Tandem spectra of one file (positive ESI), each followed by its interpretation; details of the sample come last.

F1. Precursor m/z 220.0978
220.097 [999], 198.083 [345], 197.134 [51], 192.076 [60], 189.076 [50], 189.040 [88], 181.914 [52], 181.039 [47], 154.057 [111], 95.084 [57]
Tentative composition C12H14NO3+. This scan alone may not settle the call. RT = 2.3 min

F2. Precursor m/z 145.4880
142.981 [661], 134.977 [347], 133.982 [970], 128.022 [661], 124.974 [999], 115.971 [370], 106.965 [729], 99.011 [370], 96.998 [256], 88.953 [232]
Likely inorganic or metal-containing ion. This scan alone may not settle the call. Estimated probability 0.77. RT = 2.3 min

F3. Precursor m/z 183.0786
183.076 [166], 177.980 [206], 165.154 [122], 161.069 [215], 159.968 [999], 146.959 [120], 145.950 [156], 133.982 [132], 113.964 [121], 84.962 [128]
Likely inorganic or metal-containing ion. This scan alone may not settle the call. Estimated probability 0.76. RT = 2.3 min

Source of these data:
Organism: Homo sapiens
Acquired on: maXis
Run details: material: facial skin swab; method: C18 reverse phase, ESI positive, maXis; clinical group: healthy; extract: ethanol-water 1:1
Project: Shiseido skin samples
